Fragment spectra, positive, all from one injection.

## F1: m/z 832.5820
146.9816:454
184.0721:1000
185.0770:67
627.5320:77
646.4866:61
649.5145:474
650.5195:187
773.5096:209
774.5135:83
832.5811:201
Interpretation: Tentative composition C46H84NNaO8P+. Estimated probability 0.61. RT 456 s.
Peak assignments: 832.5811 = precursor; 773.5096 = C43H75NaO8P+ (loss of C3H9N); 146.9816 = C2H5NaO4P+

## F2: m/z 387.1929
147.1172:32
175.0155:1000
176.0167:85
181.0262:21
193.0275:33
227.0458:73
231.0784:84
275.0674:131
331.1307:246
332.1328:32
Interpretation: Tentative composition C19H32O6P+. Estimated probability 0.66. RT 339 s.
Candidates for C19H31O6P [M+H]+, with the chance of each: CC(C)(C)c1ccc(OP2(=O)OCC(CO)(CO)CO2)c(C(C)(C)C)c1 (in silico) (18%); not listed (82%)
Peak assignments: 275.0674 = C11H16O6P+; 227.0458 = C10H12O4P+

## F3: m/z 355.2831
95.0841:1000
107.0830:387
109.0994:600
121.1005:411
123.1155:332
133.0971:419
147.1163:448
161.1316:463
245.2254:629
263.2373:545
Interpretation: Likely formula C21H38O4 ([M+H]+, ion C21H39O4+). Estimated probability 0.92. RT 448 s.
Peak assignments: 245.2254 = C18H29+; 161.1316 = C12H17+; 147.1163 = C11H15+; 123.1155 = C9H15+; 121.1005 = C9H13+; 109.0994 = C8H13+; 95.0841 = C7H11+

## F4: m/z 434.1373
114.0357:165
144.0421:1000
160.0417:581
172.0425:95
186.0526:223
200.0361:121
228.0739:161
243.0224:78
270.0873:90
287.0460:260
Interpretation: The ion is C20H24N3O6S+. Likely class: Carboxylic acids and derivatives. Estimated probability 0.99. RT 353 s.
Peak assignments: 287.0460 = C14H11N2O3S+; 243.0224 = C12H7N2O2S+; 228.0739 = C12H10N3O2+; 200.0361 = C8H10NO3S+; 172.0425 = C7H10NO2S+; 160.0417 = C6H10NO2S+; 114.0357 = C5H8NS+

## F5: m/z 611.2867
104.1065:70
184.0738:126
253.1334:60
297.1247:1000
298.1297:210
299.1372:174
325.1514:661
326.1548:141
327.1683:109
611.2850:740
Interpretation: Tentative composition C35H39N4O6+. Estimated probability 0.58. RT 363 s.
Candidates for C35H38N4O6 [M+H]+, with the chance of each: C=CC1=C(C)C(C=c2[nH]c(=Cc3[nH]c(C=C4NC(=O)C(C)=C4C=C)c(C)c3CCC(=O)OCC)c(CCC(=O)O)c2C)=NC1=O (in silico) (7%); C=CC1=C(C)C(O)=NC1=Cc1[nH]c(C=C2N=C(C=C3N=C(O)C(C=C)=C3C)C(C)=C2CCC(=O)OC)c(CCC(=O)OC)c1C (6%); C=CC1=C(C)C(=Cc2[nH]c(C=c3[nH]c(=CC4=NC(=O)C(C)=C4C=C)c(C)c3CCC(=O)O)c(CCC(=O)OCC)c2C)NC1=O (in silico) (3%); not listed (84%)
Peak assignments: 611.2850 = precursor; 327.1683 = C19H23N2O3+; 325.1514 = C19H21N2O3+; 299.1372 = C17H19N2O3+; 297.1247 = C22H17O+; 253.1334 = C16H17N2O+; 184.0738 = C12H10NO+; 104.1065 = C5H14NO+

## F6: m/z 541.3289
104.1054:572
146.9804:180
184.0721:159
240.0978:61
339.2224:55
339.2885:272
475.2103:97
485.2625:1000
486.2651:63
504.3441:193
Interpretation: Losses from the precursor: C4H8 to 485.2625. Low-mass fragments fit 104.1054 C5H14NO+. No confident formula. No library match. RT 405 s.

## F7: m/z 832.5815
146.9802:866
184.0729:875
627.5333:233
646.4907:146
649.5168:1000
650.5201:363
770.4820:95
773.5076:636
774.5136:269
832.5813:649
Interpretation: Tentative composition C46H84NNaO8P+. Likely class: Glycerophospholipids. Estimated probability 0.61. RT 452 s.
Peak assignments: 832.5813 = precursor; 773.5076 = C43H75NaO8P+ (loss of C3H9N); 146.9802 = C2H5NaO4P+

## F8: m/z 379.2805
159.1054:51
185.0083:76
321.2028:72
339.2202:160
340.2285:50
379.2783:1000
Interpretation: The ion is C21H40NaO4+. Another ion of the same compound would help confirm this. RT 474 s.

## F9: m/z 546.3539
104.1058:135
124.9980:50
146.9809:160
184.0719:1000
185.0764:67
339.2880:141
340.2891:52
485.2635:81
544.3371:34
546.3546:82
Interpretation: Likely the lipid LPC 20:3 (C28H52NO7P, [M+H]+). Estimated probability 0.72. RT 398 s.
Peak assignments: 546.3546 = precursor; 339.2880 = C21H39O3+; 184.0719 = C5H15NO4P+; 124.9980 = C2H6O4P+; 104.1058 = C5H14NO+

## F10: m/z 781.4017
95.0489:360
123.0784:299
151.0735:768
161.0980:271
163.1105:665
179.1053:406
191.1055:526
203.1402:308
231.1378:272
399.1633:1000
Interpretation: [M+H]+ of C41H56N4O11, probably 25-O-Desacetyl rifabutin, COC1C=COC2(C)Oc3c(C)c(O)c4c(O)c(c(C=NN5CCN(C)CC5)c(O)c4c3C2=O)NC(=O)C(C)=CC=CC(C)C(O)C(C)C(O)C(C)C(O)C1C. Likely class: Naphthofurans. Estimated probability 0.71. RT 318 s.
Candidates for C41H56N4O11 [M+H]+, with the chance of each: 25-O-Desacetyl rifabutin, COC1C=COC2(C)Oc3c(C)c(O)c4c(O)c(c(C=NN5CCN(C)CC5)c(O)c4c3C2=O)NC(=O)C(C)=CC=CC(C)C(O)C(C)C(O)C(C)C(O)C1C (71%); not listed (29%)
Peak assignments: 231.1378 = C15H19O2+; 203.1402 = C12H17N3+•; 191.1055 = C12H15O2+; 179.1053 = C11H15O2+; 163.1105 = C11H15O+; 151.0735 = C9H11O2+; 123.0784 = C6H9N3+•; 95.0489 = C6H7O+

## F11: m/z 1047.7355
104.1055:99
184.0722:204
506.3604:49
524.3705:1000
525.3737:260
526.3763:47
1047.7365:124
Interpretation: The ion is C52H109N2O14P2+. Some main peaks are unassigned, so the spectrum may be mixed. RT 435 s.

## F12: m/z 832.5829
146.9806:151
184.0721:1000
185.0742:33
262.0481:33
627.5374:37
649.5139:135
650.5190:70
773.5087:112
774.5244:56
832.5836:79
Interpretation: Tentative composition C46H84NNaO8P+. Likely class: Glycerophospholipids. Estimated probability 0.61. RT 465 s.
Peak assignments: 832.5836 = precursor; 773.5087 = C43H75NaO8P+ (loss of C3H9N); 146.9806 = C2H5NaO4P+

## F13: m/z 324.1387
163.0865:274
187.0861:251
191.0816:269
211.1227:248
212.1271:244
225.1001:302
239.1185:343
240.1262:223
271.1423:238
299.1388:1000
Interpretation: Likely calcium adduct ion: CaC16H27NOCl+. Estimated probability 0.65. RT 337 s.

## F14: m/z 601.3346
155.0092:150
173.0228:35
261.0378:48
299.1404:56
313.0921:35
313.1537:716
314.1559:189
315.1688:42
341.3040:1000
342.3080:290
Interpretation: Likely the lipid LPI 18:0 (C27H53O12P, [M+H]+). Estimated probability 0.71. RT 415 s.
Peak assignments: 341.3040 = C21H41O3+; 315.1688 = C16H28O4P+; 313.1537 = C16H26O4P+; 261.0378 = C13H9O6+; 155.0092 = C3H8O5P+

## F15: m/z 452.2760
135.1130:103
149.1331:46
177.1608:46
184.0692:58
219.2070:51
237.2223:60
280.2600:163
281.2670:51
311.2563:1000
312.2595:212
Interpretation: The ion is C21H43NO7P+. Likely class: Glycerophospholipids. This scan alone may not settle the call. Estimated probability 0.98. RT 363 s.
Peak assignments: 311.2563 = C19H35O3+; 280.2600 = C18H34NO+

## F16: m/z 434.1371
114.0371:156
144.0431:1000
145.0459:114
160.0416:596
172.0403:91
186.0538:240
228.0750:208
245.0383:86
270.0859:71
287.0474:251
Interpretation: [M+H]+ of C20H23N3O6S; a weak lead is COC(=O)C(NC(=O)c1c(-c2ccccc2)noc1C)C1NC(C(=O)O)C(C)(C)S1 or something close to it. Likely class: Carboxylic acids and derivatives. Estimated probability 0.52. RT 321 s.
Candidates for C20H23N3O6S [M+H]+, with the chance of each: COC(=O)C(NC(=O)c1c(-c2ccccc2)noc1C)C1NC(C(=O)O)C(C)(C)S1 (25%); not listed (75%)
Peak assignments: 287.0474 = C14H11N2O3S+; 270.0859 = C14H12N3O3+; 228.0750 = C12H10N3O2+; 160.0416 = C6H10NO2S+; 144.0431 = C9H6NO+; 114.0371 = C5H8NS+

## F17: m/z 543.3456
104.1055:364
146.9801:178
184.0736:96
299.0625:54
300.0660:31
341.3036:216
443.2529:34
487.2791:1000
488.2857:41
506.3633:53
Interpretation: Losses from the precursor: C4H8 to 487.2791. Low-mass fragments fit 104.1055 C5H14NO+. No confident formula. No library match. RT 436 s.

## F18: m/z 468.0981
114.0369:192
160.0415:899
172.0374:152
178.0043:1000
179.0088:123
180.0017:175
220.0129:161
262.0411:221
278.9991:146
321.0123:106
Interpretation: [M+H]+ of C20H22ClN3O6S; best candidate, uncertain: COC(=O)C(NC(=O)c1c(-c2ccccc2Cl)noc1C)C1NC(C(=O)O)C(C)(C)S1. Likely class: Carboxylic acids and derivatives. Estimated probability 0.66. RT 316 s.
Candidates for C20H22ClN3O6S [M+H]+, with the chance of each: COC(=O)C(NC(=O)c1c(-c2ccccc2Cl)noc1C)C1NC(C(=O)O)C(C)(C)S1 (66%); not listed (34%)
Peak assignments: 178.0043 = C9H5ClNO+; 160.0415 = C6H10NO2S+; 114.0369 = C5H8NS+

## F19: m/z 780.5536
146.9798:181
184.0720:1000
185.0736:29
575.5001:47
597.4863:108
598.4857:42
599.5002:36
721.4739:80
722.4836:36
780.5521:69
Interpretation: Tentative composition C42H80NNaO8P+. Estimated probability 0.62. RT 442 s.
Peak assignments: 780.5521 = precursor; 721.4739 = C39H71NaO8P+ (loss of C3H9N); 598.4857 = C33H70NNaO4P+; 597.4863 = C39H65O4+; 146.9798 = C2H5NaO4P+

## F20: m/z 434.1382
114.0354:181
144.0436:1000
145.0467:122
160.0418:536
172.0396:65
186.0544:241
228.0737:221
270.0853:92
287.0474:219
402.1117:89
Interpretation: [M+H]+ of C20H23N3O6S; a weak lead is COC(=O)C(NC(=O)c1c(-c2ccccc2)noc1C)C1NC(C(=O)O)C(C)(C)S1 or something close to it. Estimated probability 0.52. RT 346 s.
Candidates for C20H23N3O6S [M+H]+, with the chance of each: COC(=O)C(NC(=O)c1c(-c2ccccc2)noc1C)C1NC(C(=O)O)C(C)(C)S1 (25%); not listed (75%)
Peak assignments: 402.1117 = C19H20N3O5S+ (loss of CH4O); 287.0474 = C14H11N2O3S+; 270.0853 = C14H12N3O3+; 228.0737 = C12H10N3O2+; 160.0418 = C6H10NO2S+; 144.0436 = C9H6NO+; 114.0354 = C5H8NS+

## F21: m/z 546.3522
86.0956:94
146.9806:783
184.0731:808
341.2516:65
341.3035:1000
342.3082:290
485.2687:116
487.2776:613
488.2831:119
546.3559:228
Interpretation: Likely the lipid LPC 18:0 (C26H54NO7P, [M+Na]+). Estimated probability 0.76. RT 428 s.
Peak assignments: 546.3559 = precursor; 487.2776 = C23H45NaO7P+ (loss of C3H9N); 341.3035 = C21H41O3+; 146.9806 = C2H5NaO4P+; 86.0956 = C5H12N+

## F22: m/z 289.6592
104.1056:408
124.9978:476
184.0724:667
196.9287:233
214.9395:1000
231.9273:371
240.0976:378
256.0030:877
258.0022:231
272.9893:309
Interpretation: No confident formula. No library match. RT 402 s.

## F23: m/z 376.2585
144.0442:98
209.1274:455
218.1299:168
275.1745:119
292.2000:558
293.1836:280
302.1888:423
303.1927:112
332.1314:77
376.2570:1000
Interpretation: [M+H]+ of C21H33N3O3; best candidate, uncertain: CC(C)(C)C(=O)Nc1cc(NC(=O)C(C)(C)C)cc(NC(=O)C(C)(C)C)c1. Likely class: Benzene and substituted derivatives. Estimated probability 0.67. RT 331 s.
Candidates for C21H33N3O3 [M+H]+, with the chance of each: CC(C)(C)C(=O)Nc1cc(NC(=O)C(C)(C)C)cc(NC(=O)C(C)(C)C)c1 (67%); not listed (33%)
Peak assignments: 376.2570 = precursor; 293.1836 = C16H25N2O3+ (loss of C5H9N); 292.2000 = C16H26N3O2+ (loss of C5H8O); 275.1745 = C16H23N2O2+; 218.1299 = C14H18O2+•; 209.1274 = C11H17N2O2+; 144.0442 = C9H6NO+

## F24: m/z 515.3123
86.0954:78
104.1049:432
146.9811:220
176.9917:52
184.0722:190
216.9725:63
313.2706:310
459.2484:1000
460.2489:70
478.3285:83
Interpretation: Losses from the precursor: C4H8 to 459.2484. Low-mass fragments fit 86.0954 C5H12N+. No confident formula. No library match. RT 398 s.

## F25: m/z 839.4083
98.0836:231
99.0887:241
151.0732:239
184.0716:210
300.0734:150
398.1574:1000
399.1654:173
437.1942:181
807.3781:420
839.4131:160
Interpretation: Likely formula C43H58N4O13 ([M+H]+, ion C43H59N4O13+). Likely class: Naphthofurans. Estimated probability 0.72. RT 343 s.
Candidates for C43H58N4O13 [M+H]+, with the chance of each: COC1C=COC2(C)Oc3c(C)c(O)c4c(O)c(c(C=[N+]([O-])N5CCN(C)CC5)c(O)c4c3C2=O)NC(=O)C(C)=CC=CC(C)C(O)C(C)C(O)C(C)C(OC(C)=O)C1C (21%); COC1C=COC2(C)Oc3c(C)c(O)c4c(O)c(c(C=NN5CCN(C)CC5)c(O)c4c3C2=O)NC(=O)C(C)=CC=CC(C)C(O)C(C)C(O)C(CO)C(OC(C)=O)C1C (5%); COC1C=COC2(C)Oc3c(C)c(O)c4c(O)c(c(C=NN5CCN(C)CC5)c(O)c4c3C2=O)NC(=O)C(CO)=CC=CC(C)C(O)C(C)C(O)C(C)C(OC(C)=O)C1C (5%); not listed (69%)
Peak assignments: 807.3781 = C42H55N4O12+ (loss of CH4O); 398.1574 = C22H24NO6+; 300.0734 = C18H10N3O2+; 151.0732 = C7H9N3O+•

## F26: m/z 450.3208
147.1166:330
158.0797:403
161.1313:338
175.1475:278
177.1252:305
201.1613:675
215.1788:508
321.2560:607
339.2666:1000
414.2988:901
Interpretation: [M+H]+ of C26H43NO5, probably Glycoursodeoxycholic acid, CC(CCC(=O)NCC(=O)O)C1CCC2C3C(O)CC4CC(O)CCC4(C)C3CCC12C. Estimated probability 0.83. RT 320 s.
Candidates for C26H43NO5 [M+H]+, with the chance of each: Glycoursodeoxycholic acid, CC(CCC(=O)NCC(=O)O)C1CCC2C3C(O)CC4CC(O)CCC4(C)C3CCC12C (83%); glycodeoxycholic acid, CC(CCC(=O)NCC(=O)O)C1CCC2C3CCC4CC(O)CCC4(C)C3CC(O)C12C (3%); not listed (14%)
Peak assignments: 414.2988 = C26H40NO3+ (loss of 2 H2O); 339.2666 = C24H35O+; 321.2560 = C24H33+; 215.1788 = C16H23+; 201.1613 = C15H21+; 177.1252 = C12H17O+; 175.1475 = C13H19+; 161.1313 = C12H17+; 158.0797 = C7H12NO3+ (piece *C(C)CCC(=O)NCC(=O)O); 147.1166 = C11H15+

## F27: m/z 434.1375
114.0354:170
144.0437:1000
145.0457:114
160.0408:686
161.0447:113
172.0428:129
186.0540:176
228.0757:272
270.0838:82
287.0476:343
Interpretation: [M+H]+ of C20H23N3O6S; a weak lead is COC(=O)C(NC(=O)c1c(-c2ccccc2)noc1C)C1NC(C(=O)O)C(C)(C)S1 or something close to it. Estimated probability 0.52. RT 352 s.
Candidates for C20H23N3O6S [M+H]+, with the chance of each: COC(=O)C(NC(=O)c1c(-c2ccccc2)noc1C)C1NC(C(=O)O)C(C)(C)S1 (25%); not listed (75%)
Peak assignments: 287.0476 = C14H11N2O3S+; 270.0838 = C14H12N3O3+; 228.0757 = C12H10N3O2+; 160.0408 = C6H10NO2S+; 144.0437 = C9H6NO+; 114.0354 = C5H8NS+

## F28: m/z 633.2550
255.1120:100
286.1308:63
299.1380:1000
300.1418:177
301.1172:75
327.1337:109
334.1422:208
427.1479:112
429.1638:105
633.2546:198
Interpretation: Tentative composition C33H37N4O9+. Estimated probability 0.66. RT 316 s.
Peak assignments: 633.2546 = precursor; 427.1479 = C22H23N2O7+; 334.1422 = C21H20NO3+; 301.1172 = C16H17N2O4+; 299.1380 = C17H19N2O3+; 286.1308 = C19H16N3+; 255.1120 = C15H15N2O2+

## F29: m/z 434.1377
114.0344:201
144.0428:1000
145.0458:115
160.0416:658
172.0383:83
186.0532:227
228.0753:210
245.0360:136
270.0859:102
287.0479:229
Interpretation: [M+H]+ of C20H23N3O6S; a weak lead is COC(=O)C(NC(=O)c1c(-c2ccccc2)noc1C)C1NC(C(=O)O)C(C)(C)S1 or something close to it. Estimated probability 0.52. RT 314 s.
Candidates for C20H23N3O6S [M+H]+, with the chance of each: COC(=O)C(NC(=O)c1c(-c2ccccc2)noc1C)C1NC(C(=O)O)C(C)(C)S1 (25%); not listed (75%)
Peak assignments: 287.0479 = C14H11N2O3S+; 270.0859 = C14H12N3O3+; 245.0360 = C12H9N2O2S+; 228.0753 = C12H10N3O2+; 160.0416 = C6H10NO2S+; 144.0428 = C9H6NO+

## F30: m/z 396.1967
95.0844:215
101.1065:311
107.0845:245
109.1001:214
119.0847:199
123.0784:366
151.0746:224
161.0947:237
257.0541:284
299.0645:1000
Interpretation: Low-mass fragments fit 119.0847 C9H11+, 109.1001 C8H13+, 107.0845 C8H11+, 101.1065 C5H13N2+, 95.0844 C7H11+. No confident formula. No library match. RT 332 s.

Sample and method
Sample origin: Homo sapiens
MS platform: maXis
Study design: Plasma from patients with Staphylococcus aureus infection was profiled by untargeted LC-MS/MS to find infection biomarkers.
Material: plasma
Data set: S aureus infection biomarkers
Accession: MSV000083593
